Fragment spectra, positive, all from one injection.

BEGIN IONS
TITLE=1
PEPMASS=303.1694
108.080 8 C7H10N+ (loss of C10H13NO3)
124.073 13 C7H10NO+ (loss of C10H13NO2)
148.073 16 C9H10NO+ (loss of C8H13NO2)
166.085 19 C9H12NO2+ (loss of C8H11NO)
180.100 27 C10H14NO2+ (loss of C7H9NO)
206.187 8
215.121 15
228.124 16
229.132 10 C14H17N2O+ (loss of C3H6O2)
230.140 19
243.147 100 C15H19N2O+ (loss of C2H4O2)
244.150 24
274.130 8
303.171 29
END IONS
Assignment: [M+H]+ of C17H22N2O3; a weak lead is CCC1=C(C)C(=O)NC1=Cc1[nH]c(C)c(CCC(=O)O)c1C or something close to it. Class: Tetrapyrroles and derivatives. Estimated probability 0.51. Elutes at 4.2 min.
Possible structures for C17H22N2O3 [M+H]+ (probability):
CCC1=C(C)C(=O)NC1=Cc1[nH]c(C)c(CCC(=O)O)c1C 0.29
CCC1=C(CC)C(=Cc2[nH]cc(CCC(=O)O)c2C)NC1=O 0.05
CCC1=C(C)C(=O)NC1=Cc1cc(C)c(CCCC(=O)O)[nH]1 0.04
other 0.62

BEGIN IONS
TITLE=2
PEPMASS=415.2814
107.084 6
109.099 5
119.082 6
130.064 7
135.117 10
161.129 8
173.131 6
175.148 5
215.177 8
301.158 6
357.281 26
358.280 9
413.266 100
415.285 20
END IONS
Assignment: Ion formula C24H40NaO4+; adduct and structure open. Elutes at 4.8 min.

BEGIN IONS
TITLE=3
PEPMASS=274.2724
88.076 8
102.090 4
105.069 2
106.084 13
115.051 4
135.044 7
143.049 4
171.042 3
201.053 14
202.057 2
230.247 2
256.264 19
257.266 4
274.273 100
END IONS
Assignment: Ion formula C16H36NO2+; adduct and structure open. Elutes at 4.5 min.

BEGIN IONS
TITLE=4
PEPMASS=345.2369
109.100 3 C8H13+
135.043 17 C8H7O2+
137.060 4 C8H9O2+
179.144 4
345.237 100 C20H34NaO3+ precursor
END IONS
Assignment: Ion formula probably C20H34NaO3+. This ion alone may not settle the call. Estimated probability 0.83. Elutes at 6.0 min.

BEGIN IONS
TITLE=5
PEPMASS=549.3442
126.089 2
180.101 3
299.174 53
300.181 100
301.187 42
302.191 6
424.258 13
425.267 21 C27H37O4+ (loss of C5H8N4)
426.275 54
427.277 11
547.359 9
549.344 28 C32H45N4O4+ precursor
END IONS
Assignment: C32H45N4O4+; most likely C32H44N4O4 as [M+H]+. No structure assigned. Class: Tetrapyrroles and derivatives. A better scan would help confirm this. Estimated probability 0.86. Elutes at 4.1 min.

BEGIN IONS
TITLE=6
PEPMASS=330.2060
98.058 12 C5H8NO+
103.052 12 C8H7+
104.055 4
131.047 34 C9H7O+ (loss of C11H21NO2)
135.042 100 C8H7O2+ (loss of C12H21NO)
136.045 6
140.105 5 C8H14NO+ (loss of C12H14O2)
154.120 5 C9H16NO+ (loss of C11H12O2)
161.058 10 C10H9O2+ (loss of C10H19NO)
167.130 5
330.209 16
END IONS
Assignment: C20H28NO3+; most likely C20H27NO3 as [M+H]+. No structure assigned. Class: Benzodioxoles. A better scan would help confirm this. Estimated probability 0.89. Elutes at 5.4 min.
Possible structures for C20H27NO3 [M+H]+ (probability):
Piperamide-C9:1, O=C(CCCCCCC=Cc1ccc2c(c1)OCO2)N1CCCC1 0.47
Retrofractamide C, CC(C)CNC(=O)C=CCCCCC=Cc1ccc2c(c1)OCO2 0.14
other 0.39

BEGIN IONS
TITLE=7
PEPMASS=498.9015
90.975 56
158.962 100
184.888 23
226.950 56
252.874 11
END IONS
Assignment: Reads as inorganic or metal-containing ion. Estimated probability 0.80. Elutes at 7.6 min.

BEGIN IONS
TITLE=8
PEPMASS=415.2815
119.082 8
135.117 11 C10H15+
147.114 19
159.114 14
161.131 9 C12H17+
175.149 8
201.163 10 C15H21+
261.185 8 C17H25O2+ (loss of C7H15NaO2)
355.262 11 C24H35O2+ (loss of H5NaO2)
357.276 30
358.284 9
397.309 17
413.266 69
415.282 100 C24H40NaO4+ precursor
END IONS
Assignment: Ion formula C24H40NaO4+; adduct and structure open. Class: Steroids and steroid derivatives. Estimated probability 1.00. Elutes at 5.2 min.

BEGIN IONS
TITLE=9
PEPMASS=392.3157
109.099 22 C8H13+
135.115 20 C10H15+
147.116 22 C11H15+
149.131 20 C11H17+
161.130 14 C12H17+
215.178 20 C16H23+ (loss of C8H19NO3)
247.167 22 C16H23O2+ (loss of C8H19NO)
249.183 14 C16H25O2+ (loss of C8H17NO)
261.183 19 C17H25O2+ (loss of C7H17NO)
275.198 16 C18H27O2+ (loss of C6H15NO)
357.278 100 C24H37O2+ (loss of H2O + NH3)
358.281 25
374.304 26 C24H40NO2+ (loss of H2O)
375.309 14
END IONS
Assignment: C24H42NO3+; most likely C24H41NO3 as [M+H]+. No structure assigned. Class: Steroids and steroid derivatives. A better scan would help confirm this. Estimated probability 0.72. Elutes at 4.2 min.
Possible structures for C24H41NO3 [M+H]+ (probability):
CC(CCC(=O)O)C1CCC2C3C(O)CC4CC(N)CCC4(C)C3CCC12C 0.11
CC(CCC(=O)O)C1CCC2C3CCC4CC(N)CCC4(C)C3CC(O)C12C 0.07
other 0.82

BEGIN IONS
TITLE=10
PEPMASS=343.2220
79.056 8
81.068 11
93.068 13
95.084 17 C7H11+
105.068 8
109.098 10
119.085 9 C9H11+
121.099 19 C9H13+
133.100 9 C10H13+
135.115 8 C10H15+
147.114 5
161.130 6 C12H17+ (loss of C8H15NaO3)
341.264 29
343.222 100 C20H32NaO3+ precursor
END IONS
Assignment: Ion formula probably C20H32NaO3+. This ion alone may not settle the call. Estimated probability 0.77. Elutes at 6.2 min.

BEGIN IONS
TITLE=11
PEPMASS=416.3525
114.091 5 C6H12NO+
130.063 5 C9H8N+
147.115 5 C11H15+
161.131 18 C12H17+
166.083 5 C9H12NO2+
216.106 4
255.209 13 C19H27+ (loss of C8H19NO2)
256.209 4
273.221 17 C19H29O+ (loss of C8H17NO)
274.219 3
295.144 19
398.342 17 C27H44NO+ (loss of H2O)
399.345 6
416.353 100
END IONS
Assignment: Tentatively Tomatidine, CC1CCC2(NC1)OC1CC3C4CCC5CC(O)CCC5(C)C4CCC3(C)C1C2C (C27H45NO2, [M+H]+). Class: Steroids and steroid derivatives. Estimated probability 0.62. Elutes at 4.3 min.
Possible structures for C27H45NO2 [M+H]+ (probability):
Tomatidine, CC1CCC2(NC1)OC1CC3C4CCC5CC(O)CCC5(C)C4CCC3(C)C1C2C 0.62
CC1=C(CCC(C)CN)OC2CC3C4CCC5CC(O)CCC5(C)C4CCC3(C)C12 0.08
other 0.30

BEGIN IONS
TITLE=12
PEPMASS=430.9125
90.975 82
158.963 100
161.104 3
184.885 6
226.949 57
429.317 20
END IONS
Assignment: Probably not a sample metabolite as such: salt cluster ion, C6H6O12Na7+. Estimated probability 0.84. Elutes at 8.2 min.

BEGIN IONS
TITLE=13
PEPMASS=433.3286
147.114 17 C11H15+
159.117 13 C12H15+
161.131 23 C12H17+
173.132 11 C13H17+
253.193 42
255.209 62 C19H27+ (loss of C8H18O4)
256.211 20
271.204 58 C19H27O+ (loss of C8H18O3)
272.209 11
273.220 100 C19H29O+ (loss of C8H16O3)
274.225 15
289.212 25 C19H29O2+ (loss of C8H16O2)
415.322 16
433.333 11
END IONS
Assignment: C27H45O4+; most likely C27H44O4 as [M+H]+. No structure assigned. Estimated probability 0.84. Elutes at 5.9 min.

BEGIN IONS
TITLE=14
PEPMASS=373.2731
107.083 17 C8H11+
121.099 17 C9H13+
133.100 25 C10H13+
145.101 35 C11H13+
147.115 32 C11H15+
157.100 14 C12H13+
161.130 13 C12H17+
173.131 13 C13H17+
199.147 20 C15H19+ (loss of C9H18O3)
201.162 16 C15H21+ (loss of C9H16O3)
213.164 23 C16H21+ (loss of C8H16O3)
240.231 100
309.256 26 C23H33+ (loss of CH2O2 + H2O)
355.263 29 C24H35O2+ (loss of H2O)
END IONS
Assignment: Ion formula C24H37O3+; adduct and structure open. Class: Steroids and steroid derivatives. Estimated probability 0.99. Elutes at 5.0 min.
Possible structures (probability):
12-Ketolithocholic acid, CC(CCC(=O)O)C1CCC2C3CCC4CC(O)CCC4(C)C3CC(=O)C12C as [M+H-H2O]+ 0.08
CC(CCC(=O)O)C1CCC2C3CCC4CC=CCC4(C)C3CC(=O)C12C as [M+H]+ (in silico) 0.03
other 0.89

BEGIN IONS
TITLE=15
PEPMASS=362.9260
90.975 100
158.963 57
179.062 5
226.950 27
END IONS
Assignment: Probably not a sample metabolite as such: salt cluster ion, C2H9O10SNa6+. Estimated probability 0.97. Elutes at 8.2 min.

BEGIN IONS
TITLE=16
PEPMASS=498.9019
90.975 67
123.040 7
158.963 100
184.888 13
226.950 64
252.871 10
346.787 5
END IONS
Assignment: Reads as inorganic or metal-containing ion. Estimated probability 0.80. Elutes at 7.7 min.

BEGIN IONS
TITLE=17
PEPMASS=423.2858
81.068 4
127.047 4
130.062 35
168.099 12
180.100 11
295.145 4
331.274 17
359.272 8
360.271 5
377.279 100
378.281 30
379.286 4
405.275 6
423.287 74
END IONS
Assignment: Candidate ion formulas, none certain: C23H39N2O5+ (score 0.64, explains 83%). Top candidate: [M+H]+ of C23H38N2O5. If C23H39N2O5+: assigned ions: 377.279 C22H37N2O3+, 331.274 C21H35N2O+, 180.100 C10H14NO2+, 168.099 C9H14NO2+, 130.062 C9H8N+, 127.047 C5H7N2O2+, 81.068 C6H9+. Neutral losses: CH2O2 to 377.279. Elutes at 4.6 min.

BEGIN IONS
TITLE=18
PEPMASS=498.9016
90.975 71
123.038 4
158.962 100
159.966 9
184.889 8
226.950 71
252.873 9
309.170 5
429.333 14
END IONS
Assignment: Reads as inorganic or metal-containing ion. Estimated probability 0.80. Elutes at 8.2 min.

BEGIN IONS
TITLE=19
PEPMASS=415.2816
107.084 8
135.115 6 C10H15+
147.116 6 C11H15+
149.131 9 C11H17+
159.115 6 C12H15+
161.130 8
199.149 6
215.176 11
221.152 9 C14H21O2+ (loss of C10H19NaO2)
355.258 6 C22H36NaO2+ (loss of C2H4O2)
357.277 26 C24H37O2+ (loss of H3NaO2)
397.311 11
413.265 53
415.281 100 C24H40NaO4+ precursor
END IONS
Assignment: Ion formula C24H40NaO4+; adduct and structure open. Class: Steroids and steroid derivatives. Estimated probability 1.00. Elutes at 5.2 min.

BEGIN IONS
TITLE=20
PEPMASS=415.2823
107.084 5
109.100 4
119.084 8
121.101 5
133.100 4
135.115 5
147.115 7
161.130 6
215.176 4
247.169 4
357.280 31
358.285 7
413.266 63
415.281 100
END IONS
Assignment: Ion formula C24H40NaO4+; adduct and structure open. Elutes at 5.1 min.

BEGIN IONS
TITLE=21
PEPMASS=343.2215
79.054 17 C6H7+
81.068 25
91.052 11
93.068 21 C7H9+
95.084 36 C7H11+
105.068 11
107.084 23 C8H11+
109.099 19
121.099 23
133.098 17
135.114 19
149.130 11
341.266 32
343.221 100 C20H32NaO3+ precursor
END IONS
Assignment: Ion formula probably C20H32NaO3+. This ion alone may not settle the call. Estimated probability 0.78. Elutes at 6.2 min.

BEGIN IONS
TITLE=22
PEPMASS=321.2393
79.052 12
81.069 17 C6H9+
83.086 10 C6H11+
91.053 21 C7H7+
93.068 19
95.048 67 C6H7O+
95.083 10
105.068 16 C8H9+
113.058 100
121.099 16 C9H13+
135.114 14
145.101 15 C11H13+ (loss of C7H21NaO3)
159.116 10 C12H15+ (loss of C6H19NaO3)
321.240 88 C18H34NaO3+ precursor
END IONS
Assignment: Tentatively 10-Oxooctadecanoic acid, CCCCCCCCC(=O)CCCCCCCCC(=O)O (C18H34O3, [M+Na]+). Class: Fatty Acyls. This ion alone may not settle the call. Estimated probability 0.59. Elutes at 6.1 min.

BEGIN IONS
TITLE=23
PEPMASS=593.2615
126.090 3
180.100 100 C10H14NO2+
181.104 6
303.170 3
305.185 7
308.125 62
309.128 14
310.138 6
326.135 7
470.264 2
END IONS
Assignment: Likely Piperine, O=C(C=CC=Cc1ccc2c(c1)OCO2)N1CCCCC1 (C17H19NO3, [2M+Na]+). Class: Benzodioxoles. This ion alone may not settle the call. Estimated probability 0.86. Elutes at 4.8 min.

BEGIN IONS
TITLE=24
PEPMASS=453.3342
187.035 100 C9H8NaO3+
188.038 8
205.044 4
453.335 13
END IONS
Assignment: Ion formula probably C28H46NaO3+. Estimated probability 0.58. Elutes at 8.3 min.
Possible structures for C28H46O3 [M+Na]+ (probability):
Cc1c(O)cc2c(c1C=O)OC(C)(CCCC(C)CCCC(C)CCCC(C)C)CC2 0.11
Cc1cc(O)c(C=O)c2c1OC(C)(CCCC(C)CCCC(C)CCCC(C)C)CC2 0.10
CC(=O)c1c(O)ccc2c1OC(C)(CCCC(C)CCCC(C)CCCC(C)C)CC2 0.06
CC(=O)c1cc2c(cc1O)OC(C)(CCCC(C)CCCC(C)CCCC(C)C)CC2 0.04
other 0.69

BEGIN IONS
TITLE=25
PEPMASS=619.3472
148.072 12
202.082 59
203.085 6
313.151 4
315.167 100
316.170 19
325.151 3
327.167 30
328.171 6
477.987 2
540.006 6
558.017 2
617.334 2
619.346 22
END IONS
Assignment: Likely Stercobilinogen, CCC1C(=O)NC(Cc2[nH]c(Cc3[nH]c(CC4NC(=O)C(C)C4CC)c(C)c3CCC(=O)O)c(CCC(=O)O)c2C)C1C (C33H48N4O6, [M+Na]+). Estimated probability 0.71. Elutes at 4.7 min.
Possible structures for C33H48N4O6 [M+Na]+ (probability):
Stercobilinogen, CCC1C(=O)NC(Cc2[nH]c(Cc3[nH]c(CC4NC(=O)C(C)C4CC)c(C)c3CCC(=O)O)c(CCC(=O)O)c2C)C1C 0.71
other 0.29

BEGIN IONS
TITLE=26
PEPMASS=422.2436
108.078 4
130.063 100 C9H8N+
131.066 9
150.090 5 C9H12NO+
166.084 7 C9H12NO2+
168.100 32 C9H14NO2+
169.104 3
180.100 22 C10H14NO2+
181.103 2
240.231 4
293.184 6
295.142 24
296.149 6
377.279 3
END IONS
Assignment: C25H32N3O3+; most likely C25H31N3O3 as [M+H]+. No structure assigned. Estimated probability 0.88. Elutes at 4.4 min.

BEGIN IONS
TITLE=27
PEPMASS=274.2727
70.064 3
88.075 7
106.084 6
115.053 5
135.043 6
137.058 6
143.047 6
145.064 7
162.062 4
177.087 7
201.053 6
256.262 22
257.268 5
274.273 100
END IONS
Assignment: Ion formula C16H36NO2+; adduct and structure open. Elutes at 4.5 min.

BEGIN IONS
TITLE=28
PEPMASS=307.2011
83.085 13 C6H11+
121.087 4
122.095 70 C8H12N+ (loss of C9H15NO3)
123.099 14
126.091 6 C7H12NO+ (loss of C10H15NO2)
136.109 11 C9H14N+ (loss of C8H13NO3)
138.091 5 C8H12NO+ (loss of C9H15NO2)
164.107 7 C10H14NO+ (loss of C7H13NO2)
180.101 45 C10H14NO2+ (loss of C7H13NO)
181.103 6
182.116 100 C10H16NO2+ (loss of C7H11NO)
183.118 14
206.184 4
247.179 16 C15H23N2O+ (loss of C2H4O2)
END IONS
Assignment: Ion formula probably C17H27N2O3+. Estimated probability 0.51. Elutes at 4.1 min.

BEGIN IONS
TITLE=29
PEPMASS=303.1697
124.072 8
148.074 9 C9H10NO+ (loss of C8H13NO2)
166.083 12 C9H12NO2+ (loss of C8H11NO)
180.100 10 C10H14NO2+ (loss of C7H9NO)
214.107 5
215.115 19 C13H15N2O+ (loss of C4H8O2)
215.153 8 C14H19N2+ (loss of C3H4O3)
227.116 5 C14H15N2O+ (loss of C3H8O2)
228.123 11
229.132 9 C14H17N2O+ (loss of C3H6O2)
230.140 19
243.148 100 C15H19N2O+ (loss of C2H4O2)
244.152 16
303.168 26 C17H23N2O3+ precursor
END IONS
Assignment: [M+H]+ of C17H22N2O3; a weak lead is CCC1=C(C)C(=O)NC1=Cc1[nH]c(C)c(CCC(=O)O)c1C or something close to it. Class: Tetrapyrroles and derivatives. Estimated probability 0.52. Elutes at 4.2 min.
Possible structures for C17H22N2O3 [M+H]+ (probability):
CCC1=C(C)C(=O)NC1=Cc1[nH]c(C)c(CCC(=O)O)c1C 0.20
CCC1=C(CC)C(=Cc2[nH]cc(CCC(=O)O)c2C)NC1=O 0.04
CCC1=C(C)C(=O)NC1=Cc1cc(C)c(CCCC(=O)O)[nH]1 0.03
other 0.73

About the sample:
Source: Homo sapiens
Acquired on: maXis
Study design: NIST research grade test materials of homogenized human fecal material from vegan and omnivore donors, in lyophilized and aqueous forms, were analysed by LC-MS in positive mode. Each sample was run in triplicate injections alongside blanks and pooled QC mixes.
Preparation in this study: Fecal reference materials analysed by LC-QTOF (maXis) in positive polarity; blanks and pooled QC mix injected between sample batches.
This injection: method: positive polarity, maXis Q-TOF; material: homogenized human fecal material
Study: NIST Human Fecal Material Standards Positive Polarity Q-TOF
